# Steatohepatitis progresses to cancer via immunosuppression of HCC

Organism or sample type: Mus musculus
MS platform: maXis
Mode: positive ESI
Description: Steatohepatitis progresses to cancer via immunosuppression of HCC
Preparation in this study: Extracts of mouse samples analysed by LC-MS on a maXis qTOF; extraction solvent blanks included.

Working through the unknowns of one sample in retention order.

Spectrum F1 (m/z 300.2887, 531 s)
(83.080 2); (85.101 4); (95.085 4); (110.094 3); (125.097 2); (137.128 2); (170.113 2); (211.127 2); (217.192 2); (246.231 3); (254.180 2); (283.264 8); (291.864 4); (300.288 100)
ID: Ion formula probably C18H38NO2+.

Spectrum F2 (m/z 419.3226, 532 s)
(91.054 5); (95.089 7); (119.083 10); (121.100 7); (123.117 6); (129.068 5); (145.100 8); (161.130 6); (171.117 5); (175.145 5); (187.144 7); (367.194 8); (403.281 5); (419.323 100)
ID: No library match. No confident formula. Fragments with one fitting formula: 123.117 C9H15+, 91.054 C7H7+. Possible markers: 91.054 (benzyl or tropylium).

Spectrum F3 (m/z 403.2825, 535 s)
(95.084 13) "C7H11+"; (121.101 12) "C9H13+"; (131.085 21) "C10H11+"; (133.100 16) "C10H13+"; (135.080 12) "C9H11O+"; (145.100 23) "C11H13+"; (173.130 16); (175.147 17) "C13H19+"; (185.134 12); (187.147 21) "C14H19+"; (293.228 19) "C22H29+"; (311.235 38) "C22H31O+ (C3H8O3 lost)"; (401.265 29); (403.282 100) "C25H39O4+ precursor"
ID: Ion formula probably C25H39O4+.

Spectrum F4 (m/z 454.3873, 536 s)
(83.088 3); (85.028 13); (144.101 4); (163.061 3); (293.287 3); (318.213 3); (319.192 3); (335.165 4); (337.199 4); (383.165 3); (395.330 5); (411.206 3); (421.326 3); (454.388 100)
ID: Ion formula probably C27H52NO4+. This scan alone may not settle the call.

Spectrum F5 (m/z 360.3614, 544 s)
(91.054 5) "C7H7+"; (93.070 2) "C7H9+"; (108.092 2); (116.065 2); (126.022 2); (133.101 2) "C10H13+"; (135.114 2); (157.101 2); (259.203 2); (268.297 26) "C18H38N+ (C7H8 lost)"; (270.232 2); (282.159 2); (337.213 2); (360.360 100) "C25H46N+ precursor"
ID: Tentatively Cetalkonium, CCCCCCCCCCCCCCCC[N+](C)(C)Cc1ccccc1 or a related isomer (C25H46N, [M]+).
Structure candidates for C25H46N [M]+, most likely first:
- Cetalkonium, CCCCCCCCCCCCCCCC[N+](C)(C)Cc1ccccc1 (58%)
- something else (42%)

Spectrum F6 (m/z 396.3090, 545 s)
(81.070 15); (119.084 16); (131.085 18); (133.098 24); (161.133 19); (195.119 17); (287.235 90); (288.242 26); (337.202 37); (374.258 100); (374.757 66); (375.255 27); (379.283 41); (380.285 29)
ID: Composition C23H42NO4+; not identified further. Much of the strong signal is not assigned to this ion.

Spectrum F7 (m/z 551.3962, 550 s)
(184.071 10) "C5H15NO4P+"; (206.122 12); (241.018 12); (319.194 16); (337.203 13); (371.238 16); (372.242 32); (374.258 100); (374.761 69); (377.245 55); (377.745 22); (378.242 45); (378.745 11); (551.393 20) "C31H56N2O4P+ precursor"
ID: Ion formula probably C31H56N2O4P+. This ion alone may not settle the call.

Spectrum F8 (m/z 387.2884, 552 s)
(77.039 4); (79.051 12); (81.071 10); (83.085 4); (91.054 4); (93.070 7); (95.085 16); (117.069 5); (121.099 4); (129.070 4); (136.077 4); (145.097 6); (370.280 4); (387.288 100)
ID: Composition C25H39O3+; not identified further.

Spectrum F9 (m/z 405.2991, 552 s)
(81.070 6) "C6H9+"; (121.101 5) "C9H13+"; (131.085 6) "C10H11+"; (135.118 7) "C10H15+"; (145.101 8) "C11H13+"; (147.116 15) "C11H15+"; (159.114 13); (161.131 6) "C12H17+"; (175.147 8) "C13H19+"; (201.160 8); (213.160 9); (215.177 9) "C16H23+"; (313.253 18) "C22H33O+ (C3H8O3 lost)"; (405.300 100) "C25H41O4+ precursor"
ID: Ion formula probably C25H41O4+.

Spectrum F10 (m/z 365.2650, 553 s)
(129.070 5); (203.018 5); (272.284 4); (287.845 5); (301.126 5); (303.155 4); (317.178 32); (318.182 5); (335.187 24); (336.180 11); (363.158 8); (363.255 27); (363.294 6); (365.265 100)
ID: Composition C20H38NaO4+; not identified further. This ion alone may not settle the call.

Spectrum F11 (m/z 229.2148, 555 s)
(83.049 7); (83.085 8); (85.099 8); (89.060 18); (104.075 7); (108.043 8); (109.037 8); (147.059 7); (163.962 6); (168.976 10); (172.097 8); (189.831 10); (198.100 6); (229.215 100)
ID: Ion formula probably C14H29O2+.

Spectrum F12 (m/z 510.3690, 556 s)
(142.025 100) "C2H9NO4P+"; (341.303 11); (369.350 35) "C27H45+"; (370.355 8); (510.363 6) "C29H53NO4P+ precursor"
ID: [M+H]+ of C29H52NO4P; probably CC(C)CCCC(C)C1CCC2C3CC=C4CC(OP(=O)(O)OCCN)CCC4(C)C3CCC12C or a near isomer. Class: Steroids and steroid derivatives.
Structure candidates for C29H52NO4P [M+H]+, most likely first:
- CC(C)CCCC(C)C1CCC2C3CC=C4CC(OP(=O)(O)OCCN)CCC4(C)C3CCC12C (36%)
- something else (64%)

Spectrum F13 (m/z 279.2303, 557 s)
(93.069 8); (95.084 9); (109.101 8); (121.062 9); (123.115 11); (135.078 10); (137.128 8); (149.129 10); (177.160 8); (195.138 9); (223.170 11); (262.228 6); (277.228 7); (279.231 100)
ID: Ion formula probably C18H31O2+.

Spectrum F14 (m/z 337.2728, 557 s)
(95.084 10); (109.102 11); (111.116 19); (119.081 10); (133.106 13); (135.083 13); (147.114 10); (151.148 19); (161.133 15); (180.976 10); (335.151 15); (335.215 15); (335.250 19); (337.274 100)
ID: Ion formula probably C21H37O3+.

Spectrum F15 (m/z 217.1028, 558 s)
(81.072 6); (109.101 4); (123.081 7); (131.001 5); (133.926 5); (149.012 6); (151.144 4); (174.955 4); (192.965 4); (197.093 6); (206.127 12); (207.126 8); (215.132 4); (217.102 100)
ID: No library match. No confident formula. Fragments with one fitting formula: 123.081 C8H11O+.

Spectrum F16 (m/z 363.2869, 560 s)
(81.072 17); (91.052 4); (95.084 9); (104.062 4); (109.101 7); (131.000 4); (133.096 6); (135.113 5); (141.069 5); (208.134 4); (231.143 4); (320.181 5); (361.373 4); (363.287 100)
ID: Ion formula probably C23H39O3+. This scan alone may not settle the call.

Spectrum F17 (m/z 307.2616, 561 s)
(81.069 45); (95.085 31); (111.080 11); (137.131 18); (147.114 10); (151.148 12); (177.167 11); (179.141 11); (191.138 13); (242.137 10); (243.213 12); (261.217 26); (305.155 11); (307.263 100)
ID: Composition C20H35O2+; not identified further. Possibly formed in the source.

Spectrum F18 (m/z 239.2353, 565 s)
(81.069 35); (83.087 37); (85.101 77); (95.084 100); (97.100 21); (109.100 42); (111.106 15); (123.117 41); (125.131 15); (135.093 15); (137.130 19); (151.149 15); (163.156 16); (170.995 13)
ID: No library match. No confident formula. Fragments with one fitting formula: 125.131 C9H17+, 123.117 C9H15+, 97.100 C7H13+, 85.101 C6H13+.

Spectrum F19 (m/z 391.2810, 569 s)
(126.021 2); (147.115 1); (175.097 1) "C8H15O4+"; (307.764 1); (311.188 2); (313.276 2); (327.166 2); (329.130 1); (349.268 1) "C20H38NaO3+ (C2H2O lost)"; (352.318 1); (353.265 22); (389.260 3); (389.360 1); (391.280 100) "C22H40NaO4+ precursor"
ID: Ion formula probably C22H40NaO4+. This ion alone may not settle the call.

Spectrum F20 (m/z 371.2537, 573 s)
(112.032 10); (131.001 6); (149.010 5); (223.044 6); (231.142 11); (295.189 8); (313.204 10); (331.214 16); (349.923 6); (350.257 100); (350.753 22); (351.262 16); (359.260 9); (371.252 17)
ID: Ion formula probably C22H36NaO3+. This ion alone may not settle the call. Much of the strong signal is not assigned to this ion.

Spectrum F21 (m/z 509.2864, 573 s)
(142.025 14); (237.222 1) "C16H29O+"; (255.225 1); (277.212 1) "C16H30NaO2+"; (342.772 1); (369.348 3); (370.353 2); (377.274 1); (473.360 1); (475.377 1); (506.353 1); (507.371 1); (507.406 1); (509.286 100) "C29H42NaO6+ precursor"
ID: Ion formula probably C29H42NaO6+. This scan alone may not settle the call.

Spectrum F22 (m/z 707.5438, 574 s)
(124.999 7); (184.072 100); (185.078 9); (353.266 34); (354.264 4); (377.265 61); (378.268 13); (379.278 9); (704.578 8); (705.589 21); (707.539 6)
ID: Likely the lipid PC 30:0 (C38H76NO8P, [M+H]+). The selected precursor is its M+1 isotope peak.

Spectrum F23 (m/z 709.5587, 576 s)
(184.072 8); (353.265 100) "C21H37O4+"; (354.268 18); (379.281 90) "C23H39O4+"; (380.284 22)
ID: Ion formula probably C42H77O8+. This ion alone may not settle the call.

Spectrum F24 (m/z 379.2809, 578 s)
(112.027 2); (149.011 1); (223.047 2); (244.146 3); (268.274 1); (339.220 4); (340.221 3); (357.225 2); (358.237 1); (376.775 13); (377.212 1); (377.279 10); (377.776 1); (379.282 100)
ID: Ion formula probably C21H40NaO4+.

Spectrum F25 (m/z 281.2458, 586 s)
(83.086 35) "C6H11+"; (97.065 20) "C6H9O+"; (97.100 39) "C7H13+"; (111.118 25); (121.101 18) "C9H13+"; (123.117 21) "C9H15+"; (133.098 33); (135.116 19) "C10H15+"; (161.131 25); (245.226 35) "C18H29+ (2 H2O lost)"; (263.236 100) "C18H31O+ (H2O lost)"; (264.239 14); (265.252 17); (281.243 42) "C18H33O2+ precursor"
ID: Ion C18H33O2+, likely [M+H]+ of C18H32O2; structure open.

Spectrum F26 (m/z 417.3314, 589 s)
(97.101 9) "C7H13+"; (109.101 7) "C8H13+"; (121.098 20); (135.117 13) "C10H15+"; (163.147 9) "C12H19+"; (165.163 9) "C12H21+"; (247.242 37) "C18H31+"; (265.251 100) "C18H33O+"; (266.255 17); (283.260 13) "C18H35O2+"; (339.288 94) "C21H39O3+ (C6H6 lost)"; (340.289 8); (357.299 68); (358.304 13)
ID: Ion formula probably C27H45O3+. This scan alone may not settle the call.
Structure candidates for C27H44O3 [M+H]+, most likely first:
- Calcitriol, C=C1C(=CC=C2CCCC3(C)C2CCC3C(C)CCCC(C)(C)O)CC(O)CC1O (21%)
- Tacalcitol, C=C1C(=CC=C2CCCC3(C)C2CCC3C(C)CCC(O)C(C)C)CC(O)CC1O (8%)
- Secalciferol, C=C1CCC(O)CC1=CC=C1CCCC2(C)C1CCC2C(C)CCC(O)C(C)(C)O (5%)
- something else (66%)

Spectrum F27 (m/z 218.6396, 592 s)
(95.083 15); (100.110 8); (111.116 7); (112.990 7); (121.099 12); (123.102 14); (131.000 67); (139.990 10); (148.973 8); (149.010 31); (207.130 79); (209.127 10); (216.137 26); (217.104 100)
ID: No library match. No confident formula.

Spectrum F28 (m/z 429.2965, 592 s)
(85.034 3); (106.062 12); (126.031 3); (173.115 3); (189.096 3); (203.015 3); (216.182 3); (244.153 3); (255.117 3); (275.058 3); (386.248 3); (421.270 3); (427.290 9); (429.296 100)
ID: Ion formula probably C25H42NaO4+. This ion alone may not settle the call.

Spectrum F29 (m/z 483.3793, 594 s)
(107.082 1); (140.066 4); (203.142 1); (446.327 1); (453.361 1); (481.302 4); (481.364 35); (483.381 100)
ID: Ion formula probably C30H52NaO3+. This scan alone may not settle the call.
